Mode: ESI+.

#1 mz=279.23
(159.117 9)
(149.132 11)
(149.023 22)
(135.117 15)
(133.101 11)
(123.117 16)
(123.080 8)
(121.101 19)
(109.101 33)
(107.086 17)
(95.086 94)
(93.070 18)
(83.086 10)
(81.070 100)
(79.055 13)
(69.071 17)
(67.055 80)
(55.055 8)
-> Small ions: 149.132 C11H17+, 135.117 C10H15+, 133.101 C10H13+, 123.117 C9H15+, 123.080 C8H11O+, 83.086 C6H11+, 79.055 C6H7+, 69.071 C5H9+, 67.055 C5H7+, 55.055 C4H7+. RT = 311 s

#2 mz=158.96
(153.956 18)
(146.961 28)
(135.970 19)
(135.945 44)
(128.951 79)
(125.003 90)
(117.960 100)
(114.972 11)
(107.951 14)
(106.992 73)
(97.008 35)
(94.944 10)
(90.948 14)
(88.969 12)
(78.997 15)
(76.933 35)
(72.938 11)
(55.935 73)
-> Reads as calcium adduct ion (CaC4H2NO2Na+). RT = 311 s

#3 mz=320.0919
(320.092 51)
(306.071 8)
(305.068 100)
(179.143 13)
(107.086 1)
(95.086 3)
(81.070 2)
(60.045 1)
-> Not annotated. RT = 312 s

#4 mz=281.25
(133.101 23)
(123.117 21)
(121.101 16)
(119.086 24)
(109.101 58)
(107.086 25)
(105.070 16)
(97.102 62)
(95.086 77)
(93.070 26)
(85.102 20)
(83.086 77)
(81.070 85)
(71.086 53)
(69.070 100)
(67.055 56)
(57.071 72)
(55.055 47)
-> Small ions: 81.070 C6H9+, 71.086 C5H11+, 69.070 C5H9+, 67.055 C5H7+, 55.055 C4H7+. RT = 313 s

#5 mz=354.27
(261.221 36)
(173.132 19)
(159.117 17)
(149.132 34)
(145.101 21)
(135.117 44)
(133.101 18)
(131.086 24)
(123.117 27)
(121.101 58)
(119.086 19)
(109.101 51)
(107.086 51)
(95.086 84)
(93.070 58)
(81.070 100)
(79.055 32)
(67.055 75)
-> Small ions: 149.132 C11H17+, 145.101 C11H13+, 135.117 C10H15+, 133.101 C10H13+, 131.086 C10H11+, 123.117 C9H15+, 119.086 C9H11+, 109.101 C8H13+, 107.086 C8H11+, 95.086 C7H11+, 93.070 C7H9+, 81.070 C6H9+, 79.055 C6H7+, 67.055 C5H7+. RT = 314 s

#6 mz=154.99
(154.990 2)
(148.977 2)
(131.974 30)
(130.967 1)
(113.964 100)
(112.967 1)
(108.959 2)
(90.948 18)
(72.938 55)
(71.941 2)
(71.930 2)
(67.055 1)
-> Reads as inorganic or metal-containing ion. RT = 314 s

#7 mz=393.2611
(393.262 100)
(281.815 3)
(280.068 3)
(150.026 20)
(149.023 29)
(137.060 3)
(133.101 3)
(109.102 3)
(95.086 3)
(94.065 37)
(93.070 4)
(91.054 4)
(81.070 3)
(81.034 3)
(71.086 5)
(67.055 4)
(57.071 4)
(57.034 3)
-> Small ions: 133.101 C10H13+, 109.102 C8H13+, 95.086 C7H11+, 94.065 C6H8N+, 93.070 C7H9+, 91.054 C7H7+, 81.070 C6H9+, 81.034 C5H5O+, 71.086 C5H11+, 67.055 C5H7+, 57.071 C4H9+, 57.034 C3H5O+. RT = 315 s

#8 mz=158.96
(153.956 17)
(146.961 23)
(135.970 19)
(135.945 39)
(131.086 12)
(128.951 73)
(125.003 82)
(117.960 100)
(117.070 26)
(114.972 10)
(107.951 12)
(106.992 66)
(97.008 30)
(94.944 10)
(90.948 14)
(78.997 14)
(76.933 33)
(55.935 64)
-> Reads as calcium adduct ion (CaC4H2NO2Na+). RT = 315 s

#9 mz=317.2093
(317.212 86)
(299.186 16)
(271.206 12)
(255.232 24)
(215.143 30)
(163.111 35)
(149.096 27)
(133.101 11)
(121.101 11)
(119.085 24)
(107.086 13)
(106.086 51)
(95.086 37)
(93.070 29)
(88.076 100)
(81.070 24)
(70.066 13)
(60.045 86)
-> Small ions: 149.096 C10H13O+, 133.101 C10H13+, 107.086 C8H11+, 106.086 C4H12NO2+, 95.086 C7H11+, 93.070 C7H9+, 88.076 C4H10NO+, 81.070 C6H9+, 70.066 C4H8N+, 60.045 C2H6NO+. RT = 316 s

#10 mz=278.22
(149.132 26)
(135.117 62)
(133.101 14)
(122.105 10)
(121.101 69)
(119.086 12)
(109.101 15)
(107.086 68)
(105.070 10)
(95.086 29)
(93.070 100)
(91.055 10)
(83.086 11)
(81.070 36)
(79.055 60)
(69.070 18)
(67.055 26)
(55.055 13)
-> Ion formula C18H29O2+; adduct and structure open. What was isolated is the M+1 isotope of that ion. RT = 317 s

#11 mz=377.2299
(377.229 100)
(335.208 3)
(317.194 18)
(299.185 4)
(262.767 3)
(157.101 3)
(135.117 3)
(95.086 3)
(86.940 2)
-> Small ions: 157.101 C12H13+, 135.117 C10H15+, 95.086 C7H11+. RT = 317 s

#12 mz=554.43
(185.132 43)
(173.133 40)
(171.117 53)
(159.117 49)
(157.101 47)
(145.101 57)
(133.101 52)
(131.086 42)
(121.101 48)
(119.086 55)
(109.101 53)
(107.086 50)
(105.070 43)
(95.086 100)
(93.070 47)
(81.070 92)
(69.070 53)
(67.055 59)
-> Small ions: 173.133 C13H17+, 171.117 C13H15+, 159.117 C12H15+, 157.101 C12H13+, 145.101 C11H13+, 133.101 C10H13+, 131.086 C10H11+, 119.086 C9H11+, 109.101 C8H13+, 107.086 C8H11+, 105.070 C8H9+, 95.086 C7H11+, 93.070 C7H9+, 81.070 C6H9+, 69.070 C5H9+, 67.055 C5H7+. RT = 317 s

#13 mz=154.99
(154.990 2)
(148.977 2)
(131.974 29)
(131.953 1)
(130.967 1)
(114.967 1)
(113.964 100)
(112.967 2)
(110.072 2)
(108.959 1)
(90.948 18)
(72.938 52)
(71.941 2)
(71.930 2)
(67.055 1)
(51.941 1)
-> Reads as inorganic or metal-containing ion. RT = 317 s

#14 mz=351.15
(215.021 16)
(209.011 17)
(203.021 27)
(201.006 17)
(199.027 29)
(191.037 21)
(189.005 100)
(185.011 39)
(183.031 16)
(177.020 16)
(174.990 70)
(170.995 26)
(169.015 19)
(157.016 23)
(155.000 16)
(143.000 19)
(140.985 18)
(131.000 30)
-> Reads as nickel adduct ion (NiC15H33O3S+). RT = 318 s

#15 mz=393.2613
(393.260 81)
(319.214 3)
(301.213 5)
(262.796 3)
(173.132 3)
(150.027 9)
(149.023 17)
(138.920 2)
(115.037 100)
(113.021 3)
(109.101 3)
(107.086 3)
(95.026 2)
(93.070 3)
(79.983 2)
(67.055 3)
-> Not annotated. RT = 318 s

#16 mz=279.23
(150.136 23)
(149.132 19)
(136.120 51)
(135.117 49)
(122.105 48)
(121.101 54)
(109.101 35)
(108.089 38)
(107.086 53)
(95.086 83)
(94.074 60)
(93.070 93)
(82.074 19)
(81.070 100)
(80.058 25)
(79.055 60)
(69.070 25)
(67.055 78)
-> Small ions: 149.132 C11H17+, 135.117 C10H15+, 79.055 C6H7+, 69.070 C5H9+, 67.055 C5H7+. RT = 318 s

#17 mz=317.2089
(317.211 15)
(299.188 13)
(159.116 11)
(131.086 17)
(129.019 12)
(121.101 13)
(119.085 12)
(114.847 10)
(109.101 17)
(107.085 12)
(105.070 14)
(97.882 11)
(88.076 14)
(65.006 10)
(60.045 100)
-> Small ions: 129.019 C5H5O4+, 119.085 C9H11+, 109.101 C8H13+, 107.085 C8H11+, 105.070 C8H9+, 88.076 C4H10NO+, 60.045 C2H6NO+. RT = 319 s

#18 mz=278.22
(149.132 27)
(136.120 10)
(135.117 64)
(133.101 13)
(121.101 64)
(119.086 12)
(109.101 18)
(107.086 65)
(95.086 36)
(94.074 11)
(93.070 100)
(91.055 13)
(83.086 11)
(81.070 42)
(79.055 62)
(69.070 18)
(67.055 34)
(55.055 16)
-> Ion formula C18H29O2+; adduct and structure open. Likely class: Fatty Acyls. What was isolated is the M+1 isotope of that ion. RT = 320 s

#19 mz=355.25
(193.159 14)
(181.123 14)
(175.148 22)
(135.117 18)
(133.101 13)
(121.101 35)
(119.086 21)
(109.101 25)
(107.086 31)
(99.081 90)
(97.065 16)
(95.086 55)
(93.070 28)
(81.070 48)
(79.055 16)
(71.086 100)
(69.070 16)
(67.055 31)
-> Small ions: 135.117 C10H15+, 133.101 C10H13+, 119.086 C9H11+, 109.101 C8H13+, 107.086 C8H11+, 99.081 C6H11O+, 97.065 C6H9O+, 95.086 C7H11+, 93.070 C7H9+, 81.070 C6H9+, 79.055 C6H7+, 71.086 C5H11+, 69.070 C5H9+, 67.055 C5H7+. RT = 320 s

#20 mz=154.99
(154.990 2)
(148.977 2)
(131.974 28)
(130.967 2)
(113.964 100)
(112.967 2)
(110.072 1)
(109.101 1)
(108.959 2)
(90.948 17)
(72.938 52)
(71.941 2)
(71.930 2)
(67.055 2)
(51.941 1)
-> Reads as inorganic or metal-containing ion. RT = 321 s

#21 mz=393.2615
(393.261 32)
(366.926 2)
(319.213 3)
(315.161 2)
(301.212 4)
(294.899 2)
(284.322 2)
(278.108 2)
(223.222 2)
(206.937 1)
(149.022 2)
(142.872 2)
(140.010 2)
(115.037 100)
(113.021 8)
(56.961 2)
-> No confident match or formula. RT = 321 s

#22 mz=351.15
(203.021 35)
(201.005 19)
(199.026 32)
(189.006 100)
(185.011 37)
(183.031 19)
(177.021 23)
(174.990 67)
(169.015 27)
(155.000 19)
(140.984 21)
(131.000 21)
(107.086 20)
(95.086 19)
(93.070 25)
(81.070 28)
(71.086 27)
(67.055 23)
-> Reads as nickel adduct ion (NiC15H33O3S+). RT = 321 s

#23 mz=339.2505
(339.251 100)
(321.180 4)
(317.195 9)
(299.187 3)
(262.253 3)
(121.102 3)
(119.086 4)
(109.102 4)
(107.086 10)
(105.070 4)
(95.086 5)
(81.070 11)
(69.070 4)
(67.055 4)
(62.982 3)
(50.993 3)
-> Small ions: 119.086 C9H11+, 109.102 C8H13+, 107.086 C8H11+, 105.070 C8H9+, 95.086 C7H11+, 81.070 C6H9+, 69.070 C5H9+, 67.055 C5H7+. RT = 321 s

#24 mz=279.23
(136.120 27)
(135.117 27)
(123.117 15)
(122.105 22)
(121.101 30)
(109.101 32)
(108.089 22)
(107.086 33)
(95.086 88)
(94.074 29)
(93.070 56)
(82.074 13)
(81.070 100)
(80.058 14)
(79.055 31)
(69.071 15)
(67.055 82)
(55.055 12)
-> Small ions: 135.117 C10H15+, 123.117 C9H15+, 79.055 C6H7+, 69.071 C5H9+, 67.055 C5H7+. RT = 322 s

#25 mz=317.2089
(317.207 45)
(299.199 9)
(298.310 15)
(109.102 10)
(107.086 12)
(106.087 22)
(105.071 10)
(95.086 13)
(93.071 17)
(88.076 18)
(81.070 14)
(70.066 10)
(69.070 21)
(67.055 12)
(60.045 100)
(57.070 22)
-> Small ions: 109.102 C8H13+, 107.086 C8H11+, 106.087 C4H12NO2+, 105.071 C8H9+, 95.086 C7H11+, 93.071 C7H9+, 88.076 C4H10NO+, 81.070 C6H9+, 70.066 C4H8N+, 69.070 C5H9+, 67.055 C5H7+, 60.045 C2H6NO+, 57.070 C4H9+. RT = 323 s

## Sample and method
Sample origin: Euphorbiaceae
Instrument: Q-Exactive Plus
Preparation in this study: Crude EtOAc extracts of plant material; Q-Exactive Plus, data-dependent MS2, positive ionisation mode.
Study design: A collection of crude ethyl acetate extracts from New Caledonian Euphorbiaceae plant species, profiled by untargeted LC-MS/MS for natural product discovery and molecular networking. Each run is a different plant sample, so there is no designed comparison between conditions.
Extract: ethyl acetate
Setting: New Caledonia
Material: plant crude extract
Method: Q-Exactive Plus, ddMS2, positive mode
Project: New Caledonian Euphorbiaceae part1
Tags: euphorbiaceae, new-caledonia
